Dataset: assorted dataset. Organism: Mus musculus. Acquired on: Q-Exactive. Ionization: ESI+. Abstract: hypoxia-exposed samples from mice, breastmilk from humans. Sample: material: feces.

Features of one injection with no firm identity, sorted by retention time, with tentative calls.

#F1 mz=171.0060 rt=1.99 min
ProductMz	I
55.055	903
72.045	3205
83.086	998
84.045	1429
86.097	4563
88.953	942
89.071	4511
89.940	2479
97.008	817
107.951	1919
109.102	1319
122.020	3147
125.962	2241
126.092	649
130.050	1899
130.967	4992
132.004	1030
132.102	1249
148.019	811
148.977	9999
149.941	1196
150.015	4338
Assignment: Unassigned.

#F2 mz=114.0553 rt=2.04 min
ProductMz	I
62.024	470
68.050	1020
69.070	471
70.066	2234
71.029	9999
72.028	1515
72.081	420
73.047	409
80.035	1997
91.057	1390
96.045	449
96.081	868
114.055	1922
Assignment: Best ion formula, uncertain: C5H8NO2+. Possibly formed in the source. Some main peaks are unassigned, so the spectrum may be mixed.

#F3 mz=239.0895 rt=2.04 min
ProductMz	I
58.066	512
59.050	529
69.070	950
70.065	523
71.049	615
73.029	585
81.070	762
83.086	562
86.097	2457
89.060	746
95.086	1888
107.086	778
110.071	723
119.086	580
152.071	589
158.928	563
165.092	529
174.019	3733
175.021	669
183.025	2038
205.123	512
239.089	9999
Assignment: By mass alone: 110.071 C5H8N3+, 107.086 C8H11+, 95.086 C7H11+, 89.060 C4H9O2+, 86.097 C5H12N+, 83.086 C6H11+, 81.070 C6H9+, 73.029 C3H5O2+, 71.049 C4H7O+, 70.065 C4H8N+, 69.070 C5H9+, 59.050 C3H7O+, 58.066 C3H8N+. Commonly read as 110.071 (histidine immonium), 89.060 (polyethylene glycol unit), 86.097 (leucine or isoleucine immonium), though other structures fit.

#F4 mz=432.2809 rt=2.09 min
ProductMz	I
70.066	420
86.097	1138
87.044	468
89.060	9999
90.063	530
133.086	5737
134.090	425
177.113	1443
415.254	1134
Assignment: Likely Nonaethylene glycol, OCCOCCOCCOCCOCCOCCOCCOCCOCCO (C18H38O10, [M+NH4]+).
Candidates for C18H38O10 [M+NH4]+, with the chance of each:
- Nonaethylene glycol, OCCOCCOCCOCCOCCOCCOCCOCCOCCO (86%)
- something else (14%)
Peaks:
- 87.044: C4H7O2+
- 89.060: C4H9O2+
- 133.086: C6H13O3+
- 177.113: C8H17O4+
- 415.254: C18H39O10+ (loss of NH3)

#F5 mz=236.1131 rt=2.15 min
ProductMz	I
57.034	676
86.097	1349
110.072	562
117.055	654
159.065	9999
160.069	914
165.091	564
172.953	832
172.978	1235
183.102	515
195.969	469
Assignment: Tentatively triacetin, CC(=O)OCC(COC(C)=O)OC(C)=O (C9H14O6, [M+NH4]+).
Candidates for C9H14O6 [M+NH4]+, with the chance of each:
- triacetin, CC(=O)OCC(COC(C)=O)OC(C)=O (63%)
- something else (37%)
Peaks:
- 57.034: C3H5O+ (loss of C6H13NO5)
- 117.055: C5H9O3+ (loss of C4H9NO3)
- 159.065: C7H11O4+ (loss of C2H7NO2)

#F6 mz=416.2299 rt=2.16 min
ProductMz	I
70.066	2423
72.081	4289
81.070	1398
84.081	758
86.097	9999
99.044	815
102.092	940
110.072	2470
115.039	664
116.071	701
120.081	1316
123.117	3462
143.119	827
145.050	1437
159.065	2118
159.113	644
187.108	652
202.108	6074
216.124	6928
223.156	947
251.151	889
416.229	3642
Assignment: By mass alone: 145.050 C6H9O4+, 143.119 C7H15N2O+, 123.117 C9H15+, 120.081 C8H10N+, 116.071 C5H10NO2+, 115.039 C5H7O3+, 110.072 C5H8N3+, 102.092 C5H12NO+, 99.044 C5H7O2+, 86.097 C5H12N+, 84.081 C5H10N+, 81.070 C6H9+, 72.081 C4H10N+, 70.066 C4H8N+. Commonly read as 110.072 (histidine immonium), 86.097 (leucine or isoleucine immonium), 70.066 (proline immonium), though other structures fit. Ranked ion formulas (unconfirmed): C21H30N5O4+ (100% of fragment height).

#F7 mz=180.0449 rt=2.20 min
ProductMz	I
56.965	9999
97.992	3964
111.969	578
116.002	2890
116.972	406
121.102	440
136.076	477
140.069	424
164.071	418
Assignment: Likely calcium adduct ion: CaC6H10N3O+.

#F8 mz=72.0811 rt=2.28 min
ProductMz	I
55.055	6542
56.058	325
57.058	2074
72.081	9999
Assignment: Best ion formula, uncertain: C4H10N+. Possibly formed in the source.
Peaks:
- 55.055: C4H7+ (loss of NH3)
- 72.081: C4H10N+ precursor

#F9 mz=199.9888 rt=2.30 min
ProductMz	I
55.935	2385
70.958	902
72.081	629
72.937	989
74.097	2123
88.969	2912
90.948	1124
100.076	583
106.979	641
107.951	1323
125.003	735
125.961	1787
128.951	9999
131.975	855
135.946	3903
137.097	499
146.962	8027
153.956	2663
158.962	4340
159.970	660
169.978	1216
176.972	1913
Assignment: Reads as inorganic or metal-containing ion.

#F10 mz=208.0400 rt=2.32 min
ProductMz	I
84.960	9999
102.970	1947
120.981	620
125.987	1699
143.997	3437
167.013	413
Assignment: Likely calcium adduct ion: CaC7H10N3O2+.

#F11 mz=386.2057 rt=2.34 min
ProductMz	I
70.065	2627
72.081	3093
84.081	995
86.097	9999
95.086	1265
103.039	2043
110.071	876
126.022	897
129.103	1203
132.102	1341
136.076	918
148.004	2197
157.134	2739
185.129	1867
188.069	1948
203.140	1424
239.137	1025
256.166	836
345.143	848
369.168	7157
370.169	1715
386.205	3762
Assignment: Ion C19H29N3NaO4+, likely [M+Na]+ of C19H29N3O4; structure open. Another ion of the same compound would help confirm this.
Peaks:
- 70.065: C4H8N+
- 72.081: C4H10N+
- 84.081: C5H10N+
- 86.097: C5H12N+
- 95.086: C7H11+
- 103.039: C4H7O3+
- 110.071: C5H8N3+
- 129.103: C6H13N2O+
- 132.102: C6H14NO2+
- 136.076: C8H10NO+
- 157.134: C8H17N2O+
- 185.129: C9H17N2O2+
- 188.069: C9H11NNaO2+ (loss of C10H18N2O2)
- 203.140: C9H19N2O3+ (loss of C10H10NNaO)
- 239.137: C10H20N2NaO3+ (loss of C9H9NO)
- 256.166: C12H22N3O3+ (loss of C7H7NaO)
- 386.205: C19H29N3NaO4+ precursor

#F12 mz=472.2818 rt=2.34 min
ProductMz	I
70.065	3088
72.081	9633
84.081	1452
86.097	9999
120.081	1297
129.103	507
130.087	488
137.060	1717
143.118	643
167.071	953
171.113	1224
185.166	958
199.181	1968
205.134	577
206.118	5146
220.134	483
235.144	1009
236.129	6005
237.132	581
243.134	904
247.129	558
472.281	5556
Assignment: Ion C26H38N3O5+, likely [M+H]+ of C26H37N3O5; structure open. A better scan would help confirm this.
Candidates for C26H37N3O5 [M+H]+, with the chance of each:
- COc1cc(CCC(=O)NCCCN(CCCCN)C(=O)CCc2ccc(O)cc2)ccc1O (in silico) (11%)
- COc1cc(CCC(=O)N(CCCCN)CCCNC(=O)CCc2ccc(O)cc2)ccc1O (in silico) (4%)
- something else (85%)
Peaks:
- 70.065: C4H8N+
- 72.081: C4H10N+
- 84.081: C5H10N+
- 86.097: C5H12N+
- 120.081: C8H10N+
- 129.103: C6H13N2O+
- 130.087: C6H12NO2+
- 137.060: C8H9O2+
- 143.118: C7H15N2O+
- 167.071: C9H11O3+
- 171.113: C8H15N2O2+
- 185.166: C10H21N2O+
- 199.181: C11H23N2O+
- 205.134: C12H17N2O+
- 206.118: C12H16NO2+
- 220.134: C13H18NO2+
- 235.144: C13H19N2O2+
- 236.129: C13H18NO3+
- 243.134: C11H19N2O4+
- 247.129: C10H19N2O5+
- 472.281: C26H38N3O5+ precursor

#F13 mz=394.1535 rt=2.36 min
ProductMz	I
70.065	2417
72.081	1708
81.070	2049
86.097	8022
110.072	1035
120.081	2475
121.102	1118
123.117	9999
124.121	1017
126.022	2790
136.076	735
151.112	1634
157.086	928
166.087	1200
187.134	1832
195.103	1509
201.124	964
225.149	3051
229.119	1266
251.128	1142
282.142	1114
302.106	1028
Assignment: By mass alone: 151.112 C10H15O+, 136.076 C8H10NO+, 123.117 C9H15+, 121.102 C9H13+, 120.081 C8H10N+, 110.072 C5H8N3+, 86.097 C5H12N+, 81.070 C6H9+, 72.081 C4H10N+, 70.065 C4H8N+. Commonly read as 120.081 (phenylalanine immonium), 86.097 (leucine or isoleucine immonium), 70.065 (proline immonium), though other structures fit.

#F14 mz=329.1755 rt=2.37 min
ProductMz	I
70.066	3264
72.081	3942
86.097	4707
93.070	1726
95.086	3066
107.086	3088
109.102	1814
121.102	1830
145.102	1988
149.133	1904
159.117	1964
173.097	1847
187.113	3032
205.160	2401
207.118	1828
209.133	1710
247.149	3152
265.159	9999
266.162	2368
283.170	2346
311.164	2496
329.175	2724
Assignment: Losses from the precursor: CH2O2 to 283.170, CH2O2 + H2O to 265.159. By mass alone: 159.117 C12H15+, 149.133 C11H17+, 145.102 C11H13+, 121.102 C9H13+, 109.102 C8H13+, 107.086 C8H11+, 95.086 C7H11+, 93.070 C7H9+, 86.097 C5H12N+, 72.081 C4H10N+, 70.066 C4H8N+. Commonly read as 86.097 (leucine or isoleucine immonium), 70.066 (proline immonium), though other structures fit.

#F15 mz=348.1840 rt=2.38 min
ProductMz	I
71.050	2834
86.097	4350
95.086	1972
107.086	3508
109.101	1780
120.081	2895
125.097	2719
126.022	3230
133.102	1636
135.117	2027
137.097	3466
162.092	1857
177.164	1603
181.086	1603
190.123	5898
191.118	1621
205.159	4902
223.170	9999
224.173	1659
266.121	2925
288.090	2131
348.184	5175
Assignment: By mass alone: 137.097 C9H13O+, 135.117 C10H15+, 133.102 C10H13+, 125.097 C8H13O+, 120.081 C8H10N+, 109.101 C8H13+, 107.086 C8H11+, 95.086 C7H11+, 86.097 C5H12N+, 71.050 C4H7O+. Commonly read as 120.081 (phenylalanine immonium), 86.097 (leucine or isoleucine immonium), though other structures fit. Ranked ion formulas (unconfirmed): C16H30NO5S+ (88% of fragment height).

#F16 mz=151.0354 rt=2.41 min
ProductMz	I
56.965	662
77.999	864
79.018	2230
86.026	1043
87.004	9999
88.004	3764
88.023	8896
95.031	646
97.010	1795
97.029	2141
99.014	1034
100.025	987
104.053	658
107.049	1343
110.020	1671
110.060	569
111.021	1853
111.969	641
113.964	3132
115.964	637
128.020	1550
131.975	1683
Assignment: By mass alone: 97.029 C5H5O2+.

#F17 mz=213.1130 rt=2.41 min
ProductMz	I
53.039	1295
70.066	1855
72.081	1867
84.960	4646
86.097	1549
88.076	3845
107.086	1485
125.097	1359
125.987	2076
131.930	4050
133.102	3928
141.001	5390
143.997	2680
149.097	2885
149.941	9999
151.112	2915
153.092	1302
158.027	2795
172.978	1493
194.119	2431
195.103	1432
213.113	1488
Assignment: Losses from the precursor: H2O to 195.103, C2H4O2 to 153.092, CH2O2 + H2O to 149.097. By mass alone: 151.112 C10H15O+, 149.097 C10H13O+, 133.102 C10H13+, 125.097 C8H13O+, 107.086 C8H11+, 88.076 C4H10NO+, 72.081 C4H10N+, 70.066 C4H8N+, 53.039 C4H5+. Commonly read as 70.066 (proline immonium), though other structures fit.

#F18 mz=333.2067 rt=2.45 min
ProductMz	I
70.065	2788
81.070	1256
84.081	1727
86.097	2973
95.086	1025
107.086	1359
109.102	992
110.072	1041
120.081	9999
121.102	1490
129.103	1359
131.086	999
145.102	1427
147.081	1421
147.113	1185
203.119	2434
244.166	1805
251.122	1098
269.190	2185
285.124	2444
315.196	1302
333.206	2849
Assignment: Losses from the precursor: H2O to 315.196, CH2O2 + H2O to 269.190. By mass alone: 147.113 C6H15N2O2+, 145.102 C11H13+, 131.086 C10H11+, 129.103 C6H13N2O+, 121.102 C9H13+, 120.081 C8H10N+, 110.072 C5H8N3+, 109.102 C8H13+, 107.086 C8H11+, 95.086 C7H11+, 86.097 C5H12N+, 84.081 C5H10N+, 81.070 C6H9+, 70.065 C4H8N+. Commonly read as 120.081 (phenylalanine immonium), 86.097 (leucine or isoleucine immonium), 84.081 (lysine or pipecolate immonium), though other structures fit.

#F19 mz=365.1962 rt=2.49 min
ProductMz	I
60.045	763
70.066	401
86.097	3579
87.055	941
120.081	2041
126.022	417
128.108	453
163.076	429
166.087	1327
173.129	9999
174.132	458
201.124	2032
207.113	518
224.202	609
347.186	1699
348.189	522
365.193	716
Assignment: Losses from the precursor: H2O to 347.186. By mass alone: 173.129 C8H17N2O2+, 120.081 C8H10N+, 87.055 C3H7N2O+, 86.097 C5H12N+, 60.045 C2H6NO+. Commonly read as 120.081 (phenylalanine immonium), 86.097 (leucine or isoleucine immonium), though other structures fit.

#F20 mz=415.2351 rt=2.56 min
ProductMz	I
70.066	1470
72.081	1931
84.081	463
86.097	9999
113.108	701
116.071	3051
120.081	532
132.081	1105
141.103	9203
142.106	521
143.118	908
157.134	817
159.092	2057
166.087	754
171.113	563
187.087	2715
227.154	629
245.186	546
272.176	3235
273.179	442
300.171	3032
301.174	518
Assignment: [M+H]+ of C22H30N4O4; a weak lead is CC(C)CC(N)C(=O)NC(Cc1c[nH]c2ccccc12)C(=O)N1CCCC1C(=O)O or something close to it.
Candidates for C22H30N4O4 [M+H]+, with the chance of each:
- CC(C)CC(N)C(=O)NC(Cc1c[nH]c2ccccc12)C(=O)N1CCCC1C(=O)O (35%)
- CCC(C)C(N)C(=O)NC(Cc1c[nH]c2ccccc12)C(=O)N1CCCC1C(=O)O (6%)
- CCC(C)C(NC(=O)C(N)Cc1c[nH]c2ccccc12)C(=O)N1CCCC1C(=O)O (3%)
- something else (56%)
Peaks:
- 70.066: C4H8N+
- 72.081: C4H10N+
- 84.081: C5H10N+
- 86.097: C5H12N+
- 113.108: C6H13N2+
- 116.071: C5H10NO2+
- 120.081: C8H10N+
- 132.081: C9H10N+
- 141.103: C7H13N2O+
- 143.118: C7H15N2O+
- 157.134: C8H17N2O+
- 159.092: C10H11N2+
- 166.087: C9H12NO2+
- 171.113: C8H15N2O2+
- 187.087: C11H11N2O+
- 227.154: C15H19N2+ (loss of C7H12N2O4)
- 245.186: C12H25N2O3+ (loss of C10H6N2O)
- 272.176: C16H22N3O+ (loss of C6H9NO3)
- 300.171: C17H22N3O2+ (loss of C5H9NO2)

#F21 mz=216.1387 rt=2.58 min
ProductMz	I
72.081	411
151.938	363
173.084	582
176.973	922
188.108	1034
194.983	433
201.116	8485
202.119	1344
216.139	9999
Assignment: Ion C14H18NO+, likely [M+H]+ of C14H17NO; structure open.
Candidates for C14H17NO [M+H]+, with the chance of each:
- 6-methoxy-4a-methyl-1,2,3,4-tetrahydrocarbazole, COc1ccc2c(c1)C1(C)CCCCC1=N2 (6%)
- 7-methoxy-9-methyl-1,2,3,4-tetrahydrocarbazole, COc1ccc2c3c(n(C)c2c1)CCCC3 (5%)
- 8-methoxy-5-methyl-2,3,4,9-tetrahydro-1H-carbazole, COc1ccc(C)c2c3c([nH]c12)CCCC3 (5%)
- COc1cc2c3c(c1)c(C)c(C)n3CCC2 (4%)
- 8-methoxy-9-methyl-1,2,3,4-tetrahydrocarbazole, COc1cccc2c3c(n(C)c12)CCCC3 (4%)
- something else (76%)
Peaks:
- 72.081: C4H10N+ (loss of C10H8O)
- 188.108: C12H14NO+ (loss of C2H4)
- 201.116: C13H15NO+•
- 216.139: C14H18NO+ precursor

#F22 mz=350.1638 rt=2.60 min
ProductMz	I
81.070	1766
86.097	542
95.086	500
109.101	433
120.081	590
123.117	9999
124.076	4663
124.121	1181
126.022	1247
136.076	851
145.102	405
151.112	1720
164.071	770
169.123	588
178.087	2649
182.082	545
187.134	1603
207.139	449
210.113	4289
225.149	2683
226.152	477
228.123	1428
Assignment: Ranked ion formulas (unconfirmed): C15H28NO6S+ (93% of fragment height); C17H25N3O3P+ (88% of fragment height). Top candidate: [M+H]+ of C15H27NO6S. Assuming C15H28NO6S+: peaks explained: 228.123 C11H18NO4+, 225.149 C13H21O3+, 210.113 C11H16NO3+, 207.139 C13H19O2+, 187.134 C10H19O3+, 182.082 C9H12NO3+, 178.087 C10H12NO2+, 169.123 C10H17O2+, 164.071 C9H10NO2+, 151.112 C10H15O+, 145.102 C11H13+, 136.076 C8H10NO+, 126.022 C2H8NO3S+, 124.076 C7H10NO+, 123.117 C9H15+, 120.081 C8H10N+, 109.101 C8H13+, 95.086 C7H11+, 86.097 C5H12N+, 81.070 C6H9+.
